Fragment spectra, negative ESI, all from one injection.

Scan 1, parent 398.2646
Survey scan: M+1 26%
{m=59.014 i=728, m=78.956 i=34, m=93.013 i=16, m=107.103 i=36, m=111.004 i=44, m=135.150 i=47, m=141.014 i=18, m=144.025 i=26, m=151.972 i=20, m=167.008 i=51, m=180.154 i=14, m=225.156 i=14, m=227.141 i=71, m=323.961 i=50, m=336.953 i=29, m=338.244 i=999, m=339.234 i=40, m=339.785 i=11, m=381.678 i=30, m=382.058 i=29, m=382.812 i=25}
Candidate ion formulas, none certain: C20H36N3O5- (37% of fragment height). Neutral losses: C2H4O2 to 338.244. Small ions: 59.014 C2H3O2-. tR 426 s. CE 20.

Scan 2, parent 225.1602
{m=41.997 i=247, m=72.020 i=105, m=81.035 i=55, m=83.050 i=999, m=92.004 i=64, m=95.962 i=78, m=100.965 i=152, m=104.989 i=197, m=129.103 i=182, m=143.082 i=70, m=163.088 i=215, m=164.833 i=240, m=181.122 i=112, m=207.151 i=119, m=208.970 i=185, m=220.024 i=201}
Likely formula C12H22N2O2 ([M-H]-, ion C12H21N2O2-). Estimated probability 0.72. tR 427 s. CE 20.
Chance of each structure for C12H22N2O2 [M-H]-: 1,8-diazacyclotetradeca-7,14-diene-7,14-diol, OC1=NCCCCCC(O)=NCCCCC1: 0.14 | something else: 0.86
Annotated peaks: m/z 83.050 C5H7O- | m/z 129.103 C6H13N2O- (C6H8O lost) | m/z 143.082 C6H11N2O2- (C6H10 lost) | m/z 163.088 C9H11N2O- (C3H10O lost) | m/z 207.151 C12H19N2O- (H2O lost)

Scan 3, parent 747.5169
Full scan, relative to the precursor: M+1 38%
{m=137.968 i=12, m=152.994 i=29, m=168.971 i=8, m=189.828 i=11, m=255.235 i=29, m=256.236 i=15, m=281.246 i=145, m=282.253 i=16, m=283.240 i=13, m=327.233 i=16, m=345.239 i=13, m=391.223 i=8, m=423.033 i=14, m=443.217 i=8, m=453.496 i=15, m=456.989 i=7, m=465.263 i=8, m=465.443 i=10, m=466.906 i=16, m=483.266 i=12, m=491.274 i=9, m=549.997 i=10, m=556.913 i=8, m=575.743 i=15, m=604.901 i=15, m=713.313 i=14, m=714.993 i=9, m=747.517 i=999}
Ion formula C40H76O10P-; adduct and structure open. tR 430 s. CE 20.

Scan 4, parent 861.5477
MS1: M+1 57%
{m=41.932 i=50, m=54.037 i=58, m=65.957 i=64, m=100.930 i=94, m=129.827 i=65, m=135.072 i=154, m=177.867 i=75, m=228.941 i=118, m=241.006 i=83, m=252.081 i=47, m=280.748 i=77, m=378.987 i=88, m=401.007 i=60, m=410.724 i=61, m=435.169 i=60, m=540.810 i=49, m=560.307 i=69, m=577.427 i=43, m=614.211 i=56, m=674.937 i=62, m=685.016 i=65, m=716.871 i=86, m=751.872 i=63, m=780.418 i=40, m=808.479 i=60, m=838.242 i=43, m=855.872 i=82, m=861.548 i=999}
Best ion formula, uncertain: C45H82O13P-. tR 431 s. CE 20.

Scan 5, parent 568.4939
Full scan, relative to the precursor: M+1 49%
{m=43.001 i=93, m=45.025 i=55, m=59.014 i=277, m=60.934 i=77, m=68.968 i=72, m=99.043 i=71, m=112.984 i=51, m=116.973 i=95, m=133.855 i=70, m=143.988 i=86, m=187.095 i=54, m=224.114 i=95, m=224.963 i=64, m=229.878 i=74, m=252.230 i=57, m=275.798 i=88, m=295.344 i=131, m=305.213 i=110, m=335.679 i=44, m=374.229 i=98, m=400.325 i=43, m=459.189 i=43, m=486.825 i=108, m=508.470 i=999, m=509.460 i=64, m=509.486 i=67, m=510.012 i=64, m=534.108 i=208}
Best ion formula, uncertain: C34H66NO5-. Estimated probability 0.88. tR 432 s. CE 20.
Annotated peaks: m/z 59.014 C2H3O2- | m/z 305.213 C19H29O3- | m/z 508.470 C32H62NO3- (C2H4O2 lost)

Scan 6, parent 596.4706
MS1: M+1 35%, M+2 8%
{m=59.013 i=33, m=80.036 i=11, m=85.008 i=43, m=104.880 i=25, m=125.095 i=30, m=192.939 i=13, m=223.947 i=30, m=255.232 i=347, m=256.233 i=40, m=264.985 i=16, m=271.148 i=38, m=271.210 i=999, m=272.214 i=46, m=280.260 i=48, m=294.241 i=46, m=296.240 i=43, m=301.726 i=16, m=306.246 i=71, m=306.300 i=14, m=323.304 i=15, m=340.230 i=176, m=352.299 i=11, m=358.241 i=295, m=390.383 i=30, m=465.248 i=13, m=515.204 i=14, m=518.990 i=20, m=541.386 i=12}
Tentatively 2-(hexadecanoylamino)-3-hexadecanoylsulfanylpropanoic acid, CCCCCCCCCCCCCCCC(=O)NC(CSC(=O)CCCCCCCCCCCCCCC)C(=O)O or a related isomer (C35H67NO4S, [M-H]-). Likely class: Carboxylic acids and derivatives. Estimated probability 0.52. tR 433 s. CE 20.
Chance of each structure for C35H67NO4S [M-H]-: 2-(hexadecanoylamino)-3-hexadecanoylsulfanylpropanoic acid, CCCCCCCCCCCCCCCC(=O)NC(CSC(=O)CCCCCCCCCCCCCCC)C(=O)O: 0.52 | something else: 0.48
Annotated peaks: m/z 255.232 C16H31O2- | m/z 271.210 C16H31OS- | m/z 296.240 C18H34NS- | m/z 306.246 C16H36NO2S- | m/z 340.230 C19H34NO2S- | m/z 358.241 C19H36NO3S-

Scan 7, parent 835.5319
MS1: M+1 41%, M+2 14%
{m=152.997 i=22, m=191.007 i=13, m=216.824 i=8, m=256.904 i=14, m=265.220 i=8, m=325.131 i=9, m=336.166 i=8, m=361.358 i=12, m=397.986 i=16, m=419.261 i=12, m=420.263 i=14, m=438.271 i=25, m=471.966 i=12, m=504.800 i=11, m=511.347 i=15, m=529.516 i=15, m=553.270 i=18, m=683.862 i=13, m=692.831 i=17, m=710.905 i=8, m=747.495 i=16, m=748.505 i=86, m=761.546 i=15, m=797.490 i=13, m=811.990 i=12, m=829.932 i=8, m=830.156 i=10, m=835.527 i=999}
Ion formula C46H77NO10P-; adduct and structure open. What was isolated is the M+1 isotope of that ion. tR 435 s. CE 20.

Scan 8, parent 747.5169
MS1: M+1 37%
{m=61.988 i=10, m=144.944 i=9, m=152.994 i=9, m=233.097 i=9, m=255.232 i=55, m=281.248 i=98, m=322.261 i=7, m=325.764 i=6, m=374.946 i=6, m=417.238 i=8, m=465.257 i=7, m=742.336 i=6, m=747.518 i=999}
Ion formula C40H76O10P-; adduct and structure open. Likely class: Glycerophospholipids. A better scan would help confirm this. Estimated probability 0.96. tR 438 s. CE 20.
Annotated peaks: m/z 233.097 C17H13O- | m/z 255.232 C16H31O2- | m/z 281.248 C18H33O2- | m/z 747.518 precursor

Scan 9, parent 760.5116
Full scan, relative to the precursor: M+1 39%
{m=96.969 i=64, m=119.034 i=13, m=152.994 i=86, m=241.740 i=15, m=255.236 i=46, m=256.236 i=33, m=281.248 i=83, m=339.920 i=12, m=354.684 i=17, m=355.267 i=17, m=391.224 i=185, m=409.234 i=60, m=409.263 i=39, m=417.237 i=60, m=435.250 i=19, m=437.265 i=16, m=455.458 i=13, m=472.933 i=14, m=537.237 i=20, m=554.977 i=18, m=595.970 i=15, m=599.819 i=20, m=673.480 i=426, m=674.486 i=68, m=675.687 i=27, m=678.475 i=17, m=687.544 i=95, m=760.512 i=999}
Likely formula C40H76NO10P ([M-H]-, ion C40H75NO10P-). Likely class: Glycerophospholipids. Estimated probability 0.97. tR 438 s. CE 20.
Annotated peaks: m/z 96.969 H2O4P- | m/z 281.248 C18H33O2- | m/z 391.224 C19H36O6P- | m/z 409.234 C19H38O7P- | m/z 435.250 C21H40O7P- | m/z 673.480 C37H70O8P- (C3H5NO2 lost) | m/z 760.512 precursor

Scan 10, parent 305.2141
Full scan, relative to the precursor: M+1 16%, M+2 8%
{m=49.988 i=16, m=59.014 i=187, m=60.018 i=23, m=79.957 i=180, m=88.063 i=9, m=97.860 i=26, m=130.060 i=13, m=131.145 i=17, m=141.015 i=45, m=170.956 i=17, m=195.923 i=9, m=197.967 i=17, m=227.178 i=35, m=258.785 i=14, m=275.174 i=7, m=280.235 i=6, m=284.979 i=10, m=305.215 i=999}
Candidate ion formulas, none certain: C16H33O3S- (36% of fragment height). Small ions: 131.145 C8H19O-, 59.014 C2H3O2-. tR 440 s. CE 20.

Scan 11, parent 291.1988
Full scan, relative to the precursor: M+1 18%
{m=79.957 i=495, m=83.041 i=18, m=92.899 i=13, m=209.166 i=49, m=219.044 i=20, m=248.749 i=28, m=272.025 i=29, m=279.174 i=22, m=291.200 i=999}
Candidate ion formulas, none certain: C15H31O3S- (39% of fragment height). tR 441 s. CE 20.

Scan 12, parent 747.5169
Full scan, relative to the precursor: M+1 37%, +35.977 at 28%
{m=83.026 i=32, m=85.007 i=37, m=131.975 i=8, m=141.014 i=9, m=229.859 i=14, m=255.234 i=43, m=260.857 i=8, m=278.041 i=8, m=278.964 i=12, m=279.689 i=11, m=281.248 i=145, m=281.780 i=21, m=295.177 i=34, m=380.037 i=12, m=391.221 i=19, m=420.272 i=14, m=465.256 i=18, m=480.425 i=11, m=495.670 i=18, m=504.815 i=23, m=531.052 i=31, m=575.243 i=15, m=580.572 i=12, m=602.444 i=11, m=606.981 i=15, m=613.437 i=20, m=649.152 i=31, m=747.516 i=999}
Best ion formula, uncertain: C40H76O10P-. tR 441 s. CE 20.

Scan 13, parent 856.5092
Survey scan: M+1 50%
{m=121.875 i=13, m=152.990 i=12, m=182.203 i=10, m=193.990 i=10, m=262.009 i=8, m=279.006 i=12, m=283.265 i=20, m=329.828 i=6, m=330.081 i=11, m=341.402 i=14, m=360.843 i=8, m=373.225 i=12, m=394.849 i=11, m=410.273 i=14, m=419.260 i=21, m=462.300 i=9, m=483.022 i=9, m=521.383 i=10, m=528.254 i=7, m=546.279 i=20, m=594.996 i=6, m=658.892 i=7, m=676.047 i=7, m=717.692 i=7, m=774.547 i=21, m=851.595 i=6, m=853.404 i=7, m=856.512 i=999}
Ion formula C46H76NNaO10P-; adduct and structure open. This ion alone may not settle the call. tR 445 s. CE 20.

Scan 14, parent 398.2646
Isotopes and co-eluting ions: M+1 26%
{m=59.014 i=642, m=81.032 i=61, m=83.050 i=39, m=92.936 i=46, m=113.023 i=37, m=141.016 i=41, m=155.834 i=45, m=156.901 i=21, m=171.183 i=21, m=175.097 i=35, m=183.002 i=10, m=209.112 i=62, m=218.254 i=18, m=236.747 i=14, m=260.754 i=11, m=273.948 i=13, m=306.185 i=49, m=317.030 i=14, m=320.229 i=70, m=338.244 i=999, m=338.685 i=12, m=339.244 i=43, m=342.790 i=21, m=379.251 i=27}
Candidate ion formulas, none certain: C20H36N3O5- (51% of fragment height). Neutral losses: C2H4O2 to 338.244. Small ions: 59.014 C2H3O2-. tR 445 s. CE 20.

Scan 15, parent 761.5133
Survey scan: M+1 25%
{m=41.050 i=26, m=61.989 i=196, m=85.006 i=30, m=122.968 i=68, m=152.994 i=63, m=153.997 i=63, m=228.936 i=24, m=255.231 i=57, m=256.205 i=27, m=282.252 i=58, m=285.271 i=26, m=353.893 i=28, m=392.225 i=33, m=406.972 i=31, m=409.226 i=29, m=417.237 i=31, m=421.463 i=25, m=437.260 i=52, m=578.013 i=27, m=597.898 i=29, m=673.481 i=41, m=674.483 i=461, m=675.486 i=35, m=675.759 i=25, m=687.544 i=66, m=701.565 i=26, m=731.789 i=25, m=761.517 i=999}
Ion formula C40H75NO10P-; adduct and structure open. What was isolated is the M+1 isotope of that ion. tR 447 s. CE 20.

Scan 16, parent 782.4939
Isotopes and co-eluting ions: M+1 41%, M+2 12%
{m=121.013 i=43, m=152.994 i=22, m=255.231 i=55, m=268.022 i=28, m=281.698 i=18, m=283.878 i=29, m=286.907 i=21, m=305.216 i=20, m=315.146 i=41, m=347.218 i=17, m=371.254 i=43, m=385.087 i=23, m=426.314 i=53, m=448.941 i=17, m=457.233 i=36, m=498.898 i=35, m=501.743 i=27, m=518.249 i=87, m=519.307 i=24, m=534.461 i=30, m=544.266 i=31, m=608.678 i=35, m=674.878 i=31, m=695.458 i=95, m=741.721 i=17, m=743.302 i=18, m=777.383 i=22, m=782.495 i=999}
Ion formula C40H74NNaO10P-; adduct and structure open. This ion alone may not settle the call. tR 447 s. CE 20.

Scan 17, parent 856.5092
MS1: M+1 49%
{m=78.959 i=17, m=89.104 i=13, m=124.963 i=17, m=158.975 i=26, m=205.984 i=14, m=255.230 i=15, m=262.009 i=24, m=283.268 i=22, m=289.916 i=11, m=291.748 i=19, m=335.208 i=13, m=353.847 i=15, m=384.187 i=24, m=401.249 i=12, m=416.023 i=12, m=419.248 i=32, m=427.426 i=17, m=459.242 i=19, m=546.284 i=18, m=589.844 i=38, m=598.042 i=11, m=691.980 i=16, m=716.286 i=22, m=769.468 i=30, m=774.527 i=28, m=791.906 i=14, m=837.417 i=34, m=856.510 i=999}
Ion formula C46H76NNaO10P-; adduct and structure open. This ion alone may not settle the call. tR 449 s. CE 20.

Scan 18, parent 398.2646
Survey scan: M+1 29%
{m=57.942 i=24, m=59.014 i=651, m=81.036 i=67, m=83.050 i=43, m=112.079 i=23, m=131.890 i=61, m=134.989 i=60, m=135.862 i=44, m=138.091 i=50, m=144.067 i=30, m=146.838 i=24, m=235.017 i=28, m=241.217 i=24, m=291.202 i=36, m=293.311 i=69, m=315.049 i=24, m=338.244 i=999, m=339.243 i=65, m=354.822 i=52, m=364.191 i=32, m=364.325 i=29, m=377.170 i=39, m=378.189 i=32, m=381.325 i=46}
Best ion formula, uncertain: C20H36N3O5-. A better scan would help confirm this. Estimated probability 0.88. tR 449 s. CE 20.
Annotated peaks: m/z 59.014 C2H3O2- | m/z 83.050 C5H7O- | m/z 338.244 C18H32N3O3- (C2H4O2 lost)

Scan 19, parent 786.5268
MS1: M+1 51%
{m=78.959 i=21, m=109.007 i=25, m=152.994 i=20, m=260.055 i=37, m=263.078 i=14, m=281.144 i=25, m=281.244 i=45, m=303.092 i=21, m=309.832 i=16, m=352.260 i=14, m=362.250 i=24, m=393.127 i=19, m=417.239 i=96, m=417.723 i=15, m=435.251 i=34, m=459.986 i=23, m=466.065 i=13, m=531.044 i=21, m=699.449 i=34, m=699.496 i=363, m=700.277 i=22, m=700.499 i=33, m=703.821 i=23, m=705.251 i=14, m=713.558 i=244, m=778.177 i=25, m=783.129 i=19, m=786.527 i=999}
Likely formula C42H78NO10P ([M-H]-, ion C42H77NO10P-). Estimated probability 0.84. tR 452 s. CE 20.
Annotated peaks: m/z 78.959 O3P- | m/z 260.055 C13H10NO5- | m/z 417.239 C21H38O6P- | m/z 435.251 C21H40O7P- | m/z 699.496 C39H72O8P- (C3H5NO2 lost) | m/z 786.527 precursor

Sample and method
Species named by the depositors: Mesocricetus auratus
MS platform: Agilent 6545 QTOF
Preparation in this study: Right brain hemisphere snap-frozen, lipids extracted at CEMBIO; reversed-phase UHPLC (Poroshell 120 EC-C18) with Agilent 6545 QTOF-MS, positive and negative ESI, iterative MS/MS.
Study design: Untargeted lipidomics of Syrian hamster brain across hibernation stages: torpor, arousal and euthermic control. The study uses iterative MS/MS to annotate brain lipids and re-identify a methylated lysophosphatidic acid that increases in torpor.
Sample: chromatography: Reversed phase; Agilent InfinityLab Poroshell 120 EC-C18 (100 x 3mm,2.7um); material: Brain
Data set: Advanced Lipidomics Using UHPLC-ESI-QTOF-MS/MS Reveals Novel Lipids in Hibernating Syrian Hamsters
